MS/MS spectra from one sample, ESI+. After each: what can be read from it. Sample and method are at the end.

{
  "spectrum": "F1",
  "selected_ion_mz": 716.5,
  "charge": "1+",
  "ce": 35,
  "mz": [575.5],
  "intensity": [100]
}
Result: Best ion formula, uncertain: C39H75NO8P+. It comes off at 105.1 min.

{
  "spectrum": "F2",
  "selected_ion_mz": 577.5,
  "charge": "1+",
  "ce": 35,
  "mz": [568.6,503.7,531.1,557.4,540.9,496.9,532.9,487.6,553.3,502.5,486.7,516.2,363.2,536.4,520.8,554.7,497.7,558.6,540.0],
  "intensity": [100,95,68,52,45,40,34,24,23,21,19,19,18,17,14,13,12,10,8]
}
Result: Reads as inorganic or metal-containing ion. It comes off at 105.9 min.

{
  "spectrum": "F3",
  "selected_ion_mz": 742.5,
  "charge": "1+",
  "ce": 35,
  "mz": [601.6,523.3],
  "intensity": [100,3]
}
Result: Best ion formula, uncertain: C41H77NO8P+. A better scan would help confirm this. It comes off at 104.7 min.

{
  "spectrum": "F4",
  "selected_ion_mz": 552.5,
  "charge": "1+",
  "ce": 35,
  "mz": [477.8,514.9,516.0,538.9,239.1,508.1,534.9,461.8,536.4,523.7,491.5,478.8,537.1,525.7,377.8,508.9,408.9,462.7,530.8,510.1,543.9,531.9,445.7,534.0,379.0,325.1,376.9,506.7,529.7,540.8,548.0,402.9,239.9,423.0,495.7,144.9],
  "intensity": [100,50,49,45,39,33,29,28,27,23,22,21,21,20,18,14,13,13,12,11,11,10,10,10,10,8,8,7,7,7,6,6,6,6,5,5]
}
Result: Reads as inorganic or metal-containing ion. The spectrum may be mixed. It comes off at 105.9 min.

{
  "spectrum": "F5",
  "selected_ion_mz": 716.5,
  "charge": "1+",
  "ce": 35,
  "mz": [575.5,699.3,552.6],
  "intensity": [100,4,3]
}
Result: Best ion formula, uncertain: C39H75NO8P+. A better scan would help confirm this. It comes off at 104.7 min.

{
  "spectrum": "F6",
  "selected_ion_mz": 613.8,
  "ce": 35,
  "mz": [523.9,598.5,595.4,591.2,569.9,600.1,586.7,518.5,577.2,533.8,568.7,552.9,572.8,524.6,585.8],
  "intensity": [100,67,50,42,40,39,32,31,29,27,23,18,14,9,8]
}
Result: Reads as inorganic or metal-containing ion. The spectrum may be mixed. It comes off at 106.8 min.

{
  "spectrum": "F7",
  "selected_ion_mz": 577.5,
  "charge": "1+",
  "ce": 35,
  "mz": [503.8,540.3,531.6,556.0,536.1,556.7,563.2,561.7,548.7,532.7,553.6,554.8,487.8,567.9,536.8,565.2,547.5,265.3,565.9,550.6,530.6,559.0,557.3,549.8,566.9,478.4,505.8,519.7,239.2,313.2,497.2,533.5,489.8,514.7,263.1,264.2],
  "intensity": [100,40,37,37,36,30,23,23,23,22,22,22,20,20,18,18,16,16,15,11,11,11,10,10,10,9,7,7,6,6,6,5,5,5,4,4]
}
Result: Reads as inorganic or metal-containing ion. It comes off at 105.4 min.

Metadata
Listed for the study as a whole: food metagenome, blank sample
Instrument: LTQ-FT (Thermo Fisher Scientific)
This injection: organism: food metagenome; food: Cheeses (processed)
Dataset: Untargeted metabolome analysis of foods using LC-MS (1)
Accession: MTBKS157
